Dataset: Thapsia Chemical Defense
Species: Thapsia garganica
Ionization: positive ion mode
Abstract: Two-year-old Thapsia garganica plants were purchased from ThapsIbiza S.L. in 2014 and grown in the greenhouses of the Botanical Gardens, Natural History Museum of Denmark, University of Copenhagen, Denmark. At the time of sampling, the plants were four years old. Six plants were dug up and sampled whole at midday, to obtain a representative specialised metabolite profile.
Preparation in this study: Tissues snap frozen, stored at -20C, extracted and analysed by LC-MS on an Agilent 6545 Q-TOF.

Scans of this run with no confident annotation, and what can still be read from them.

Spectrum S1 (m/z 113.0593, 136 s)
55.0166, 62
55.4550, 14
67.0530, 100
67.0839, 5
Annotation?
Ion formula C6H9O2+; adduct and structure open. This scan alone may not settle the call.

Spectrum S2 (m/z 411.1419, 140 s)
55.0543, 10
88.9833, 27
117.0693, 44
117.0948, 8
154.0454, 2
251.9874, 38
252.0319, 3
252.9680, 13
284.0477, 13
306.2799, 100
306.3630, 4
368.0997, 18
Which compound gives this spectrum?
Tentative composition C21H24NaO7+. This scan alone may not settle the call. Much of the strong signal is not assigned to this ion.

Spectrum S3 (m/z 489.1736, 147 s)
55.0516, 4
71.0477, 12
83.0487, 53 "C5H7O+"
89.0585, 3
103.0519, 3
131.0692, 12 "C6H11O3+"
153.0516, 100 "C6H10NaO3+"
153.1130, 3
154.0557, 5
159.0658, 3
199.0565, 2
209.0797, 3
215.0659, 2
247.0990, 3
281.1032, 3
291.1215, 13 "C16H19O5+ (C7H11NaO5 lost)"
331.1532, 4 "C19H23O5+ (C4H7NaO5 lost)"
349.1306, 4
389.1201, 47 "C18H22NaO8+ (C5H8O2 lost)"
389.7922, 3
489.1723, 6 "C23H30NaO10+ (precursor)"
Best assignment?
Tentatively CC=C(C)C(=O)OC(c1cc(OC)c2c(c1)OCO2)C(C)OC(=O)C(C)(O)C(C)OC(C)=O or a related isomer (C23H30O10, [M+Na]+). Likely class: Benzodioxoles.
Possible structures for C23H30O10 [M+Na]+ (probability): CC=C(C)C(=O)OC(c1cc(OC)c2c(c1)OCO2)C(C)OC(=O)C(C)(O)C(C)OC(C)=O (0.42) | none of these (0.58)

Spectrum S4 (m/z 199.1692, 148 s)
41.0376, 74 "C3H5+ (C9H18O2 lost)"
41.0691, 4
43.0537, 58 "C3H7+ (C9H16O2 lost)"
55.0526, 70
57.0695, 21 "C4H9+ (C8H14O2 lost)"
69.0695, 100 "C5H9+ (C7H14O2 lost)"
69.0983, 4
96.9603, 29
96.9887, 3
122.9740, 18
123.0472, 7
139.0867, 31
139.1102, 6
What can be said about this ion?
Ion C12H23O2+, likely [M+H]+ of C12H22O2; structure open. This scan alone may not settle the call.
Possible structures for C12H22O2 [M+H]+ (probability): Citronellyl acetate, CC(=O)OCCC(C)CCC=C(C)C (0.09) | Citronellyloxyacetaldehyde, CC(C)=CCCC(C)CCOCC=O (0.07) | non-6-enyl propanoate, CCC=CCCCCCOC(=O)CC (0.03) | none of these (0.81)

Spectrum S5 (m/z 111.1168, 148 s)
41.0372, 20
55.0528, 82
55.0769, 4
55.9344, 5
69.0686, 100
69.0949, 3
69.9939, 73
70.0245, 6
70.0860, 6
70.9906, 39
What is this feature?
Ion formula C8H15+; adduct and structure open.

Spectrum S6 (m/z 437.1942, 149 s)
44.0211, 57
55.0546, 100 "C4H7+"
124.9903, 21
161.0941, 25 "C9H14NaO+"
164.0411, 31
164.0842, 2
167.9510, 36
175.1095, 55 "C10H16NaO+"
175.1623, 4
282.1063, 27
334.3109, 2
Annotation?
Tentative composition C24H30NaO6+. This scan alone may not settle the call.

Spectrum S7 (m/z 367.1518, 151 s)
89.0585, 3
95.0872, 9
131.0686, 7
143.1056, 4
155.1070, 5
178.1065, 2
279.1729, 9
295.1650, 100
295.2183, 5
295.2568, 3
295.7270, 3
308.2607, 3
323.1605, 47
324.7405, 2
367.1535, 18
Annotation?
Tentative composition C20H24NaO5+.

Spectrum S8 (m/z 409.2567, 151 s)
43.0172, 8 "C2H3O+"
96.0176, 19
97.0263, 28 "C3H6NaO2+"
113.0215, 19 "C3H6NaO3+"
141.0665, 8
156.0396, 70
169.0473, 49 "C6H10NaO4+"
183.0633, 11 "C7H12NaO4+"
186.2202, 59
225.1082, 41
226.1182, 8
239.1261, 11
280.1640, 100
281.1344, 8 "C13H22NaO5+ (C8H16O lost)"
293.1730, 10
296.1693, 24
321.1667, 91 "C16H26NaO5+ (C5H12O lost)"
323.1813, 7 "C16H28NaO5+ (C5H10O lost)"
324.1646, 17
367.1500, 10
368.1530, 22
391.2432, 10
Which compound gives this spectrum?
Tentative composition C21H38NaO6+.

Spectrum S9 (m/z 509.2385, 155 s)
55.0535, 15 "C4H7+"
71.0491, 8 "C4H7O+"
83.0490, 100 "C5H7O+"
119.0851, 5 "C9H11+"
125.0598, 13 "C7H9O2+"
145.1009, 27 "C11H13+"
161.0959, 5 "C11H13O+"
163.1111, 8 "C11H15O+"
171.0803, 9 "C12H11O+"
173.0958, 53 "C12H13O+"
187.1131, 5
189.1281, 4
191.1061, 19 "C12H15O2+"
199.1124, 11 "C14H15O+"
201.0908, 5 "C13H13O2+"
215.1074, 25
217.1223, 5 "C14H17O2+"
233.1171, 15 "C14H17O3+"
235.1332, 6 "C14H19O3+"
243.1005, 19 "C15H15O3+"
261.1133, 36
279.1210, 22
What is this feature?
[M+H]+ of C26H36O10; best candidate, uncertain: Nortrilobolide, CC=C(C)C(=O)OC1CC2C(=C1C)C1OC(=O)C(C)(O)C1(O)C(OC(=O)CCC)CC2(C)OC(C)=O.
Possible structures for C26H36O10 [M+H]+ (probability): Nortrilobolide, CC=C(C)C(=O)OC1CC2C(=C1C)C1OC(=O)C(C)(O)C1(O)C(OC(=O)CCC)CC2(C)OC(C)=O (0.55) | none of these (0.45)

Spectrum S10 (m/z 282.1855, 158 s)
107.0709, 13
156.0805, 13 "C11H10N+ (C8H14O lost)"
168.0801, 50 "C12H10N+ (C7H14O lost)"
170.0963, 29 "C12H12N+ (C7H12O lost)"
181.0864, 15
182.0949, 100
183.1046, 39 "C13H13N+•"
194.0958, 25 "C14H12N+ (C5H12O lost)"
196.0758, 24 "C13H10NO+ (C6H14 lost)"
196.1107, 66 "C14H14N+ (C5H10O lost)"
197.0835, 26 "C13H11NO+•"
197.1187, 22 "C14H15N+•"
198.0911, 24 "C13H12NO+ (C6H12 lost)"
210.0928, 16
222.1270, 14 "C16H16N+ (C3H8O lost)"
224.1063, 25 "C15H14NO+ (C4H10 lost)"
252.1729, 16
253.1842, 18
254.1891, 30 "C18H24N+ (CO lost)"
264.1766, 14
267.0187, 12
282.1843, 91 "C19H24NO+ (precursor)"
Which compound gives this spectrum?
Ion C19H24NO+, likely [M+H]+ of C19H23NO; structure open.

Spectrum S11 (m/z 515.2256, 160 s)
83.0098, 37 "C2H4NaO2+"
111.0044, 7 "C3H4NaO3+"
111.0411, 57 "C4H8NaO2+"
111.0955, 2
157.1007, 12 "C12H13+"
179.0829, 60
239.1048, 7
249.0886, 70 "C15H14NaO2+"
267.0980, 26 "C15H16NaO3+"
267.1337, 12
327.1567, 100 "C18H24NaO4+ (C8H12O5 lost)"
355.1521, 19
415.1718, 6 "C21H28NaO7+ (C5H8O2 lost)"
515.2262, 8 "C26H36NaO9+ (precursor)"
Which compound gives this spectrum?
Ion C26H36NaO9+, likely [M+Na]+ of C26H36O9; structure open. This ion alone may not settle the call.

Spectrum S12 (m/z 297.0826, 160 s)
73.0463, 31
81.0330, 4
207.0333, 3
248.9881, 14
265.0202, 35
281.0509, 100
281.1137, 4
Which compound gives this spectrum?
Reads as siloxane background ion.

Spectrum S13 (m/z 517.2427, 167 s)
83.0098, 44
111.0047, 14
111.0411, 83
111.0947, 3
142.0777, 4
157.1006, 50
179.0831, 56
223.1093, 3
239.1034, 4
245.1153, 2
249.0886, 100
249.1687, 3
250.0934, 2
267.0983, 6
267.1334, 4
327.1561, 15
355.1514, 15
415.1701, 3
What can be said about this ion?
Tentative composition C28H37O9+. This scan alone may not settle the call. Much of the strong signal is not assigned to this ion.

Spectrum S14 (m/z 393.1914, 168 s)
43.0173, 55 "C2H3O+"
43.0532, 100 "C3H7+"
71.0849, 61 "C5H11+"
81.0677, 23
83.0852, 26 "C6H11+"
113.0589, 25 "C6H9O2+"
142.0768, 16 "C11H10+•"
143.0852, 50 "C11H11+"
144.0869, 21
147.0795, 54 "C10H11O+"
149.0947, 25
161.0950, 83 "C11H13O+"
171.0789, 16
175.1121, 22 "C12H15O+"
189.0899, 66 "C12H13O2+"
205.0875, 31
213.0894, 55
231.0979, 19
233.1190, 16
241.0838, 24
277.1060, 19 "C15H17O5+ (C6H12O2 lost)"
349.1615, 21
Identity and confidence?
Tentative composition C21H29O7+.

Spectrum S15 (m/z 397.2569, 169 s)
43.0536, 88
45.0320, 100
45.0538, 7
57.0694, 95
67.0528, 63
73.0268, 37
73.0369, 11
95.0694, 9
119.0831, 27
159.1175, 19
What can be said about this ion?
Tentative composition C22H37O6+. This scan alone may not settle the call.

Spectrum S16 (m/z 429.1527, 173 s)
55.0530, 2
83.0491, 34 "C5H7O+"
83.0924, 2
139.0351, 3
191.0689, 4 "C11H11O3+"
209.0793, 6
219.1015, 4 "C13H15O3+"
231.0658, 2
233.1164, 4 "C14H17O3+ (C7H9NaO5 lost)"
235.0592, 3 "C12H11O5+ (C9H15NaO3 lost)"
235.0952, 5 "C13H15O4+ (C8H11NaO4 lost)"
245.1147, 2
247.0977, 5
261.1118, 9 "C15H17O4+ (C6H9NaO4 lost)"
263.0916, 4 "C14H15O5+ (C7H11NaO3 lost)"
289.1070, 3 "C16H17O5+ (C5H9NaO3 lost)"
291.1224, 55 "C16H19O5+ (C5H7NaO3 lost)"
292.1302, 3
307.1175, 14 "C16H19O6+ (C5H7NaO2 lost)"
313.1041, 20 "C16H18NaO5+ (C5H8O3 lost)"
329.1000, 40 "C16H18NaO6+ (C5H8O2 lost)"
429.1523, 100 "C21H26NaO8+ (precursor)"
What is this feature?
Ion C21H26NaO8+, likely [M+Na]+ of C21H26O8; structure open.

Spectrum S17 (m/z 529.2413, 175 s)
83.0101, 15 "C2H4NaO2+"
83.0471, 3
111.0056, 5 "C3H4NaO3+"
123.0411, 100 "C5H8NaO2+"
124.9237, 3
140.0696, 3
157.1005, 40 "C12H13+"
179.0815, 10
193.0826, 9 "C9H14NaO3+"
248.2142, 2
249.0888, 47 "C15H14NaO2+"
267.0998, 9
279.1349, 4
339.1568, 4 "C19H24NaO4+ (C8H14O5 lost)"
339.8599, 3
367.1533, 8
369.1680, 4
411.2363, 4
495.2959, 3
Best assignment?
Tentative composition C27H38NaO9+.
Possible structures for C27H38O9 [M+Na]+ (probability): CC=C(C)C(=O)OC1C=C(C)C2C3OC(=O)C(C)(O)C3C(OC(=O)C(C)CC)CC(C)(OC(C)=O)C12 (0.21) | none of these (0.79)

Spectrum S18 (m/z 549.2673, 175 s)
111.0407, 6 "C4H8NaO2+"
125.0205, 12 "C4H6NaO3+"
179.0815, 3
249.0891, 9
299.1247, 14 "C16H20NaO4+"
387.1782, 100 "C20H28NaO6+ (C7H14O4 lost)"
388.1798, 4
401.1917, 4 "C21H30NaO6+ (C6H12O4 lost)"
447.1983, 10 "C22H32NaO8+ (C5H10O2 lost)"
489.2462, 25 "C25H38NaO8+ (C2H4O2 lost)"
490.2511, 2
549.2667, 84 "C27H42NaO10+ (precursor)"
Identity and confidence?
Tentative composition C27H42NaO10+.

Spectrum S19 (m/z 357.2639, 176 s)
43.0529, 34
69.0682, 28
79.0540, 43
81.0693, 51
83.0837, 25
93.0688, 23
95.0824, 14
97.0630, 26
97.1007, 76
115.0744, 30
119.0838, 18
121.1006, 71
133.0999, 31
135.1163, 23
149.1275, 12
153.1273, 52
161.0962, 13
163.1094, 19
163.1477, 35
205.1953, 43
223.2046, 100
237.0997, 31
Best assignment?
Ranked ion formulas (unconfirmed): C20H37O5+ (54% of fragment height). Top candidate: [M+H]+ of C20H36O5. If C20H37O5+: fragments: 223.2046 C15H27O+, 205.1953 C15H25+, 163.1477 C12H19+, 161.0962 C11H13O+, 153.1273 C10H17O+, 135.1163 C10H15+, 121.1006 C9H13+, 115.0744 C6H11O2+, 97.1007 C7H13+, 93.0688 C7H9+, 81.0693 C6H9+, 79.0540 C6H7+.

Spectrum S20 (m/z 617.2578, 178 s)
53.0385, 40 "C4H5+"
83.0492, 29 "C5H7O+"
111.0414, 14 "C4H8NaO2+"
129.0688, 39 "C10H9+"
133.1010, 17 "C10H13+"
161.0954, 55 "C11H13O+"
171.0793, 43 "C12H11O+"
187.1115, 17 "C13H15O+"
189.0892, 100 "C10H14NaO2+"
193.0617, 40 "C12H10NaO+"
196.9738, 18
199.0722, 38 "C11H12NaO2+"
213.0895, 84
233.1165, 32 "C14H17O3+"
252.1124, 18 "C15H17NaO2+•"
253.0846, 32 "C16H13O3+"
259.0970, 41
283.1408, 15
303.1238, 27
374.1453, 22
387.2754, 18
458.2306, 17 "C26H34O7+•"
What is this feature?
[M+Na]+ of C30H42O12; best candidate, uncertain: CC=C(C)C(=O)OC1C(C)=C2C(C1OC(=O)CCC)C(C)(OC(C)=O)CC(OC(=O)CCC)C1(O)C2OC(=O)C1(C)O. This scan alone may not settle the call.
Possible structures for C30H42O12 [M+Na]+ (probability): CC=C(C)C(=O)OC1C(C)=C2C(C1OC(=O)CCC)C(C)(OC(C)=O)CC(OC(=O)CCC)C1(O)C2OC(=O)C1(C)O (0.64) | none of these (0.36)

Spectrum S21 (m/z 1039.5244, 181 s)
83.0092, 20 "C2H4NaO2+"
111.0041, 5 "C3H4NaO3+"
125.0571, 100 "C5H10NaO2+"
157.1005, 16 "C12H13+"
179.0818, 39
223.1090, 4
239.1024, 10
249.0885, 83 "C15H14NaO2+"
250.0927, 2
267.0988, 15 "C15H16NaO3+"
281.1503, 8 "C17H22NaO2+"
341.1724, 54 "C19H26NaO4+"
369.1665, 11 "C20H26NaO5+"
429.1883, 6 "C22H30NaO7+"
530.2079, 3
Identity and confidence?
Tentative composition C54H80NaO18+.

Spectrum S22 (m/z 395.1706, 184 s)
41.0377, 6 "C3H5+"
43.0175, 7 "C2H3O+"
43.0538, 100 "C3H7+"
71.0490, 54 "C4H7O+"
91.0535, 3
103.0538, 2
105.0696, 7 "C8H9+"
107.0494, 2
109.0648, 4 "C7H9O+"
115.0542, 2
118.0411, 4
121.0636, 5 "C8H9O+"
133.0648, 17 "C9H9O+"
137.0594, 9 "C8H9O2+"
147.0430, 4
149.0601, 8 "C9H9O2+"
151.0760, 3
176.0456, 4
179.0701, 2
Annotation?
Ion C20H27O8+, likely [M+H]+ of C20H26O8; structure open. This scan alone may not settle the call.
